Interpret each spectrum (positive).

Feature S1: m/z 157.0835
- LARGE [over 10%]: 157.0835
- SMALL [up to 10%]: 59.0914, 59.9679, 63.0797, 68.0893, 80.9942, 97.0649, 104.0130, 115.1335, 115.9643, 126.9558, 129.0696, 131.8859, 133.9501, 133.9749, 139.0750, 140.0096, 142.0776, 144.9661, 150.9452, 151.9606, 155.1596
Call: No annotation. Retention time: 2.4 min.

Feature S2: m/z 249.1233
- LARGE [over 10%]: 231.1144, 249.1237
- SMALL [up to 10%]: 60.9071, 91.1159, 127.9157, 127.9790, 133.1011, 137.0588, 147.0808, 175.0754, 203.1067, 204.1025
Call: Ion formula probably C13H17N2O3+. Retention time: 1.9 min.

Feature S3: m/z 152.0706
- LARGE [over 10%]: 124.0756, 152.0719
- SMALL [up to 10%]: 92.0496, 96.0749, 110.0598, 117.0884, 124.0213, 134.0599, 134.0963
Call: Mass differences fit H2O to 134.0599, CO to 124.0756, C2H2O to 110.0598, C2H4O2 to 92.0496. By mass alone: 124.0756 C7H10NO+, 110.0598 C6H8NO+, 92.0496 C6H6N+. Retention time: 2.6 min.

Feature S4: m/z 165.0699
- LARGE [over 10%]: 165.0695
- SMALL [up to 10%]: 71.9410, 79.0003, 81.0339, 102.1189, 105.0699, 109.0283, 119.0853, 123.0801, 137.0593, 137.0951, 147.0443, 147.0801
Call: Unknown. Retention time: 2.4 min.

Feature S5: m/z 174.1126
- LARGE [over 10%]: 72.0442 [C3H6NO+], 114.0912 [C6H12NO+], 117.0545 [C5H9O3+], 132.0654 [C5H10NO3+], 174.1126 [precursor]
- SMALL [up to 10%]: 72.0806 [C4H10N+], 85.0282 [C4H5O2+], 87.0439 [C4H7O2+], 89.0229 [C3H5O3+], 99.0438 [C5H7O2+], 146.0600
Call: C8H16NO3+; most likely C8H15NO3 as [M+H]+. No structure assigned. Retention time: 1.3 min.
Structure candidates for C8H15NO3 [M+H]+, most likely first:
  methyl 2-propan-2-yl-1,2-oxazolidine-5-carboxylate, COC(=O)C1CCN(C(C)C)O1 0.17
  something else 0.83

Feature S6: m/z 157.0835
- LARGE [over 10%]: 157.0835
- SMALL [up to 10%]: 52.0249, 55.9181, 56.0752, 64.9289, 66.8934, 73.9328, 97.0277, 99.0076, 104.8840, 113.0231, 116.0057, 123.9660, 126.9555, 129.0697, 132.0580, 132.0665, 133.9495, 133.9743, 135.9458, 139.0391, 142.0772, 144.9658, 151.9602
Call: No annotation. Retention time: 1.7 min.

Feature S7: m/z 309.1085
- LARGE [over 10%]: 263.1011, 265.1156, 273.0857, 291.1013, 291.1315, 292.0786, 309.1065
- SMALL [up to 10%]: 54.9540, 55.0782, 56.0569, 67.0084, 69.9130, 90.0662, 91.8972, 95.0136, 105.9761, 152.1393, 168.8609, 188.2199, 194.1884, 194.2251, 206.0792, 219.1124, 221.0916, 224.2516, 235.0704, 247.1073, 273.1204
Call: Ion formula probably C14H17N2O6+. Retention time: 1.3 min.

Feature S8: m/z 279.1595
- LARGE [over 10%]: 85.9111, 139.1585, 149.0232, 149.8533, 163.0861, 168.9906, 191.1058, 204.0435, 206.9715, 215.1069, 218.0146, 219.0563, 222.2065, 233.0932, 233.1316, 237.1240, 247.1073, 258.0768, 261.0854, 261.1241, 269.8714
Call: Composition C16H23O4+; not identified further. A better scan would help confirm this. Retention time: 1.9 min.

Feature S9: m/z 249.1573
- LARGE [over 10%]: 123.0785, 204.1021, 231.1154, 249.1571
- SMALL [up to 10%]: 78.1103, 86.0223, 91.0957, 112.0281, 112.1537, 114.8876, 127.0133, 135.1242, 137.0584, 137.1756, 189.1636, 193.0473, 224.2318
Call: Composition C12H22N2NaO2+; not identified further. Another ion of the same compound would help confirm this. Retention time: 1.5 min.

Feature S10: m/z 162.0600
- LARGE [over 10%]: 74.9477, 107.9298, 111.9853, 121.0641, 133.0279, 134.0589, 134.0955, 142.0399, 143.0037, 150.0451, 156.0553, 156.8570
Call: No annotation. Retention time: 2.3 min.

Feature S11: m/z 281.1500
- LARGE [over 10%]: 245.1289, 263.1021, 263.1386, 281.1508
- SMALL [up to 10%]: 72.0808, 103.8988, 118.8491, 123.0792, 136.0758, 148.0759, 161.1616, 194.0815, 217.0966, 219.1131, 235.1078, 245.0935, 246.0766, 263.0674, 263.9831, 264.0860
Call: Mass differences fit H2O to 263.1386, 2 H2O to 245.1289, C2H6O to 235.1078. By mass alone: 136.0758 C8H10NO+, 72.0808 C4H10N+. Often a marker: 136.0758 (tyrosine immonium); isomers are possible. Retention time: 1.3 min.

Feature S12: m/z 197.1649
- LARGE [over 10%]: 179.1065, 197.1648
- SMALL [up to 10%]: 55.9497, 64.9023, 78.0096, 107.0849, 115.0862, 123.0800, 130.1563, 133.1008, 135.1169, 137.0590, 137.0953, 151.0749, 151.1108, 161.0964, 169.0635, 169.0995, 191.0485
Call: By mass alone: 135.1169 C10H15+, 123.0800 C8H11O+, 115.0862 C5H11N2O+, 107.0849 C8H11+. Retention time: 2.3 min.

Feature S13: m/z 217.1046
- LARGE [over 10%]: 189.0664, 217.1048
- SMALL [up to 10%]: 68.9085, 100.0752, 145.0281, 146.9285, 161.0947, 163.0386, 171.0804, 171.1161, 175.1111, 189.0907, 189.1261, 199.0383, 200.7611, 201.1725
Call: By mass alone: 171.1161 C13H15+, 100.0752 C5H10NO+. Retention time: 2.5 min.

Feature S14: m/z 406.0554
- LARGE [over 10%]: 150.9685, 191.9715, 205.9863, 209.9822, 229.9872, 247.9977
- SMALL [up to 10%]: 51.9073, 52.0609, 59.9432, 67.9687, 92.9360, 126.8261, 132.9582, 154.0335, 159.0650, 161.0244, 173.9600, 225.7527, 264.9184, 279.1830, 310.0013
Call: Reads as inorganic or metal-containing ion. Retention time: 2.6 min.

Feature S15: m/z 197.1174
- LARGE [over 10%]: 107.0847 [C8H11+], 109.0642 [C7H9O+], 115.0857, 133.1014 [C10H13+], 135.1171 [C10H15+], 137.0586 [C8H9O2+], 137.0949 [C9H13O+], 138.0654, 161.0958 [C11H13O+], 169.0628, 169.1005, 179.0817, 179.1065 [C11H15O2+], 187.0517, 197.1157 [precursor]
- SMALL [up to 10%]: 59.9373, 59.9468, 68.9517, 83.0405, 93.0693 [C7H9+], 108.1469, 119.8806, 137.8620, 151.0751 [C9H11O2+], 173.0702
Call: [M+H]+ of C11H16O3; a weak lead is Loliolide, CC1(C)CC(O)CC2(C)OC(=O)C=C12 or something close to it. Retention time: 2.1 min.
Structure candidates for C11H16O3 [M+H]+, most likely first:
  Loliolide, CC1(C)CC(O)CC2(C)OC(=O)C=C12 0.40
  something else 0.60

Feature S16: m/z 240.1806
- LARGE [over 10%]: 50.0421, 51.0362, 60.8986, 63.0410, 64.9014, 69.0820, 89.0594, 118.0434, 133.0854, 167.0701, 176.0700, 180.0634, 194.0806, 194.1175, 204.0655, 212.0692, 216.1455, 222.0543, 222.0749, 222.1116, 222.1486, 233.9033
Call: Ion formula probably C10H26NO5+. A better scan would help confirm this. Retention time: 1.3 min.

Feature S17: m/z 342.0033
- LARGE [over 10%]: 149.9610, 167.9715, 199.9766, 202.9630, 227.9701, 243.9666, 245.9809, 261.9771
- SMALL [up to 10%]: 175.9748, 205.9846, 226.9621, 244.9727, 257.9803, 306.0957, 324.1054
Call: Reads as inorganic or metal-containing ion. Retention time: 2.4 min.

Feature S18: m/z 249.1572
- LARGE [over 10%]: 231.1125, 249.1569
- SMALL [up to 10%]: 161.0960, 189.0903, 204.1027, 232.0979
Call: Composition C12H22N2NaO2+; not identified further. Another ion of the same compound would help confirm this. Retention time: 2.6 min.

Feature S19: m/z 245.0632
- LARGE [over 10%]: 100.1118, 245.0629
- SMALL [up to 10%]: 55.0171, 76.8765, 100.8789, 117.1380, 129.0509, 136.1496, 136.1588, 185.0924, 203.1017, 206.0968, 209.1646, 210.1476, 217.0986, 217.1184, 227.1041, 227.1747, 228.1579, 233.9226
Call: Composition C8H14NaO7+; not identified further. Another ion of the same compound would help confirm this. Retention time: 1.2 min.

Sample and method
Source given for the study: environmental samples
MS platform: Q Exactive
Preparation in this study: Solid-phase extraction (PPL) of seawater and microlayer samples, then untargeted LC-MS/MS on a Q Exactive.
Sample: setting: seaspray mesocosm; material: sea surface microlayer; extract: solid-phase extraction (PPL)
Project: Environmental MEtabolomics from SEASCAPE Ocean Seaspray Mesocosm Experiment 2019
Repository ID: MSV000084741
